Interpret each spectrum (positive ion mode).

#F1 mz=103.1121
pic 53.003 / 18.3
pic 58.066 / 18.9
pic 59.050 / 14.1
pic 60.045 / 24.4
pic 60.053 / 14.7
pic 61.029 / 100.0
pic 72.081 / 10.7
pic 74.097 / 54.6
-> By mass alone: 74.097 C4H12N+, 72.081 C4H10N+, 58.066 C3H8N+. No confident formula. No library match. It comes off at 20.0 min.

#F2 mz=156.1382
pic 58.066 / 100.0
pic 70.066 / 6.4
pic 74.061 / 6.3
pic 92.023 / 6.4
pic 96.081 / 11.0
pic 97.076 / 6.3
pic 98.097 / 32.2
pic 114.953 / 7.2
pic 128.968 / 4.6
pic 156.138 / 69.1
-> [M+H]+ of C9H17NO; best candidate, uncertain: Triacetonamine, CC1(C)CC(=O)CC(C)(C)N1. It comes off at 19.9 min.
Assigned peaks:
- 58.066 C3H8N+ loss of C6H10O
- 70.066 C4H8N+ loss of C5H10O
- 74.061 C3H8NO+ loss of C6H10
- 96.081 C6H10N+ loss of C3H8O
- 98.097 C6H12N+ loss of C3H6O
- 156.138 C9H18NO+ precursor
Possible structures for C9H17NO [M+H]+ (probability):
- 0.65 Triacetonamine, CC1(C)CC(=O)CC(C)(C)N1
- 0.35 not listed

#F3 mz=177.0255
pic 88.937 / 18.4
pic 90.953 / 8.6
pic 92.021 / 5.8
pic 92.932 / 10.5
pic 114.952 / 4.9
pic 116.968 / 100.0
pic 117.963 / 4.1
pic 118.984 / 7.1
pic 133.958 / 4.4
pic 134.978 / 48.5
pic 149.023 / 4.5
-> Reads as inorganic or metal-containing ion. It comes off at 20.0 min.

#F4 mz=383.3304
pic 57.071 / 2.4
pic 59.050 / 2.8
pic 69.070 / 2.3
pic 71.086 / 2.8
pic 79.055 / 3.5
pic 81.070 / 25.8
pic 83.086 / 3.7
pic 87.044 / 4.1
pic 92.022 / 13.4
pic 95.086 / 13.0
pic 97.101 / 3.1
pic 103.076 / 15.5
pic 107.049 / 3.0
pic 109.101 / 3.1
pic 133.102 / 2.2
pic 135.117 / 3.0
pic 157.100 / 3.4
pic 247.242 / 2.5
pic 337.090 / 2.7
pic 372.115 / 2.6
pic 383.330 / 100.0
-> Likely formula C27H42O ([M+H]+, ion C27H43O+). It comes off at 19.9 min.
Assigned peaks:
- 57.071 C4H9+
- 59.050 C3H7O+
- 69.070 C5H9+
- 71.086 C5H11+
- 79.055 C6H7+
- 81.070 C6H9+
- 83.086 C6H11+
- 95.086 C7H11+
- 97.101 C7H13+
- 107.049 C7H7O+
- 109.101 C8H13+
- 133.102 C10H13+
- 135.117 C10H15+
- 247.242 C18H31+
- 383.330 C27H43O+ precursor
Possible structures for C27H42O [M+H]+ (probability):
- 0.38 3,5-cholestadien-7-one, CC(C)CCCC(C)C1CCC2C3C(=O)C=C4C=CCCC4(C)C3CCC12C
- 0.13 CC(C)CCCC(C)C1CCC2C3=CC=C4CC(=O)CCC4(C)C3CCC21C
- 0.06 CC(C)CCCC(C)C1CCC2C3C(C=O)=C4C=CCCC4(C)C3CCC12C
- 0.03 CC(C)CCCC(C)C1CCC2C3CC(=O)C4=CC=CCC4(C)C3CCC12C
- 0.40 not listed

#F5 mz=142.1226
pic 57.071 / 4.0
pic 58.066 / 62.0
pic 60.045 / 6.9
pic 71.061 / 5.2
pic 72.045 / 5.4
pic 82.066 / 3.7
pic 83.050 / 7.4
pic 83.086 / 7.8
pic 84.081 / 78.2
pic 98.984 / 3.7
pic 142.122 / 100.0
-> Likely formula C8H15NO ([M+H]+, ion C8H16NO+). It comes off at 20.0 min.
Assigned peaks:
- 57.071 C4H9+ loss of C4H7NO
- 58.066 C3H8N+ loss of C5H8O
- 60.045 C2H6NO+ loss of C6H10
- 72.045 C3H6NO+ loss of C5H10
- 82.066 C5H8N+ loss of C3H8O
- 83.050 C5H7O+ loss of C3H9N
- 83.086 C6H11+ loss of C2H5NO
- 84.081 C5H10N+ loss of C3H6O
- 142.122 C8H16NO+ precursor

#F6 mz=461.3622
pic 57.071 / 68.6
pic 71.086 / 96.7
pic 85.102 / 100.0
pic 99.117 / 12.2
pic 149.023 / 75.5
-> [M+H]+ of C29H48O4; a weak lead is CC(C)CCCCCCCCOC(=O)c1ccccc1C(=O)OCCCCCCCC(C)C or something close to it. Class: Benzene and substituted derivatives. It comes off at 19.9 min.
Assigned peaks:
- 57.071 C4H9+
- 71.086 C5H11+
- 85.102 C6H13+
- 99.117 C7H15+
- 149.023 C8H5O3+
Possible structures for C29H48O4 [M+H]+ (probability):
- 0.16 CC(C)CCCCCCCCOC(=O)c1ccccc1C(=O)OCCCCCCCC(C)C
- 0.08 1-O-decyl 2-O-undecyl benzene-1,2-dicarboxylate, CCCCCCCCCCCOC(=O)c1ccccc1C(=O)OCCCCCCCCCC
- 0.05 CC(C)CCCCCCCCCCOC(=O)c1ccccc1C(=O)OCCCCCC(C)C
- 0.04 1-O-decyl 2-O-(9-methyldecyl) benzene-1,2-dicarboxylate, CCCCCCCCCCOC(=O)c1ccccc1C(=O)OCCCCCCCCC(C)C
- 0.03 2-O-(8-methylnonyl) 1-O-undecyl benzene-1,2-dicarboxylate, CCCCCCCCCCCOC(=O)c1ccccc1C(=O)OCCCCCCCC(C)C
- 0.64 not listed

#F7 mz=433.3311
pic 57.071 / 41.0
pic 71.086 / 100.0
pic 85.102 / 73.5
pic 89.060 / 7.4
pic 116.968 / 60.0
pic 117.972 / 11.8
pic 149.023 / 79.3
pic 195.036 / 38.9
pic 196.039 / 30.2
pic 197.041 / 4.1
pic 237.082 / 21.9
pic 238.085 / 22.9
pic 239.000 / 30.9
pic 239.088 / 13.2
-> [M+H]+ of C27H44O4; a weak lead is 1-O-decyl 2-O-(7-methyloctyl) benzene-1,2-dicarboxylate, CCCCCCCCCCOC(=O)c1ccccc1C(=O)OCCCCCCC(C)C or something close to it. It comes off at 20.0 min.
Assigned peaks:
- 57.071 C4H9+
- 71.086 C5H11+
- 85.102 C6H13+
- 149.023 C8H5O3+
Possible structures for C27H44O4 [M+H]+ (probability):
- 0.11 2-O-decyl 1-O-nonyl benzene-1,2-dicarboxylate, CCCCCCCCCCOC(=O)c1ccccc1C(=O)OCCCCCCCCC
- 0.05 CC(C)CCCCCCCOC(=O)c1ccccc1C(=O)OCCCCCCC(C)C
- 0.04 1-O-decyl 2-O-(7-methyloctyl) benzene-1,2-dicarboxylate, CCCCCCCCCCOC(=O)c1ccccc1C(=O)OCCCCCCC(C)C
- 0.80 not listed

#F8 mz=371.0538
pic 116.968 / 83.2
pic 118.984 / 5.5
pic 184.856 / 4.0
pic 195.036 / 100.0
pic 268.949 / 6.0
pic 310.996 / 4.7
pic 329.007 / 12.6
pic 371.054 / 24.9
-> Reads as metal adduct ion. It comes off at 19.9 min.

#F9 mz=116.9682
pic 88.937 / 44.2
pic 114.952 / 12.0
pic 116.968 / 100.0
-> Reads as inorganic or metal-containing ion. It comes off at 20.0 min.

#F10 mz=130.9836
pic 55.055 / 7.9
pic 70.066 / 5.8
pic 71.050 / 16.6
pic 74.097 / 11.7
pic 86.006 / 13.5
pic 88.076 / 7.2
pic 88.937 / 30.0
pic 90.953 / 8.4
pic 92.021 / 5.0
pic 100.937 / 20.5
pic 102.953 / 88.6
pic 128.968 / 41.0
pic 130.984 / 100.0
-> Neutral losses: C2H4 to 102.953, C3H6 to 88.937. No confident formula. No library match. It comes off at 20.0 min.

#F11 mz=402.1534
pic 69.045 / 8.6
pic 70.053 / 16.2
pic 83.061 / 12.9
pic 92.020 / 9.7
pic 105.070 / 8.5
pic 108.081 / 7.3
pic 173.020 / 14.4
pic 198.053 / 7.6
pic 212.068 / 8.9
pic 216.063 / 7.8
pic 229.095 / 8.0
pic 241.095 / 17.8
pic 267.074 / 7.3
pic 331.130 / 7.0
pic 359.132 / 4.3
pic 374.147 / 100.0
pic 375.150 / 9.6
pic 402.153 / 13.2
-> By mass alone: 108.081 C7H10N+, 105.070 C8H9+, 83.061 C4H7N2+, 69.045 C3H5N2+. No confident formula. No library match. It comes off at 20.0 min.

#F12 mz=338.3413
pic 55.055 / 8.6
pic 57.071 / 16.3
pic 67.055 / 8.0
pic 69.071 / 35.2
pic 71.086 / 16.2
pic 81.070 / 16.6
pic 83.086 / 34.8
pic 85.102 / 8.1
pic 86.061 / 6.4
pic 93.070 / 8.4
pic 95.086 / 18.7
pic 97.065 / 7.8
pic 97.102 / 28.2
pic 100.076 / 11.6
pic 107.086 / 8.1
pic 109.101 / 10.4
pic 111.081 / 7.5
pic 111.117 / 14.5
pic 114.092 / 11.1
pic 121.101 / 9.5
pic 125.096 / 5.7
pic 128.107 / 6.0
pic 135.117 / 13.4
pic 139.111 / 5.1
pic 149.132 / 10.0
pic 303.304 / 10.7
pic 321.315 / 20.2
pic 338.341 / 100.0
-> Likely formula C22H43NO ([M+H]+, ion C22H44NO+). It comes off at 20.0 min.
Assigned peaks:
- 55.055 C4H7+
- 57.071 C4H9+
- 67.055 C5H7+
- 69.071 C5H9+
- 71.086 C5H11+
- 81.070 C6H9+
- 83.086 C6H11+
- 85.102 C6H13+
- 86.061 C4H8NO+
- 93.070 C7H9+
- 95.086 C7H11+
- 97.065 C6H9O+
- 97.102 C7H13+
- 100.076 C5H10NO+
- 107.086 C8H11+
- 109.101 C8H13+
- 111.081 C7H11O+
- 111.117 C8H15+
- 114.092 C6H12NO+
- 121.101 C9H13+
- 125.096 C8H13O+
- 128.107 C7H14NO+
- 135.117 C10H15+
- 139.111 C9H15O+
- 149.132 C11H17+
- 338.341 C22H44NO+ precursor

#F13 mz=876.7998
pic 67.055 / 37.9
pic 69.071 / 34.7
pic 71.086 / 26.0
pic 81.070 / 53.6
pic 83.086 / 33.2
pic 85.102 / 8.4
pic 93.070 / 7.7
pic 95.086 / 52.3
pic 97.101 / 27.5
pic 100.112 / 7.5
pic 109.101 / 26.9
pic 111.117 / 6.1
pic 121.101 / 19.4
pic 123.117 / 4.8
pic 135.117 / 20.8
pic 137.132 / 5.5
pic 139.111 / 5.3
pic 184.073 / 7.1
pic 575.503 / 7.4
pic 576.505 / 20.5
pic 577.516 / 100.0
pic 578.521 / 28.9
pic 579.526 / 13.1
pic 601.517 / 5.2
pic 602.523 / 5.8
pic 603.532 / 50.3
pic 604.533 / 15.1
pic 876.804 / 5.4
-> The ion is C55H106NO6+. Class: Glycerolipids. It comes off at 19.9 min.
Assigned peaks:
- 67.055 C5H7+
- 69.071 C5H9+
- 71.086 C5H11+
- 81.070 C6H9+
- 83.086 C6H11+
- 85.102 C6H13+
- 93.070 C7H9+
- 95.086 C7H11+
- 97.101 C7H13+
- 109.101 C8H13+
- 111.117 C8H15+
- 121.101 C9H13+
- 123.117 C9H15+
- 135.117 C10H15+
- 139.111 C9H15O+
- 876.804 C55H106NO6+ precursor

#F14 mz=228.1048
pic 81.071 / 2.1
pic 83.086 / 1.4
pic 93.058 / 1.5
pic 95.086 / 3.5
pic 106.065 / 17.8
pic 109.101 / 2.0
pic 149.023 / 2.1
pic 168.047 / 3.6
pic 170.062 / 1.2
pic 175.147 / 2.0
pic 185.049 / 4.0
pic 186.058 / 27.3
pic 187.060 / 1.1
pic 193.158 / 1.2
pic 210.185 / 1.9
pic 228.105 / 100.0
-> Ion formula probably C11H18NO2S+. The call may need more than this one scan. It comes off at 19.9 min.
Assigned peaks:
- 81.071 C6H9+
- 83.086 C6H11+
- 95.086 C7H11+
- 106.065 C7H8N+
- 109.101 C8H13+
- 168.047 C8H10NOS+ loss of C3H8O
- 186.058 C8H12NO2S+ loss of C3H6
- 228.105 C11H18NO2S+ precursor

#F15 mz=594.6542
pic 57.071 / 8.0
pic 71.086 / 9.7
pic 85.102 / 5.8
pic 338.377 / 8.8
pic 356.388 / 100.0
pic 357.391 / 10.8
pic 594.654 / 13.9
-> Ion formula probably C40H84NO+. This scan alone may not settle the call. It comes off at 20.0 min.

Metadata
Source: Homo sapiens
Instrument: Q-Exactive MS
Study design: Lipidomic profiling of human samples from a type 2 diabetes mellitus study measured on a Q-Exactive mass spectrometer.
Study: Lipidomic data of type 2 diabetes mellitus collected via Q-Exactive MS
Keywords: metabolomics
Repository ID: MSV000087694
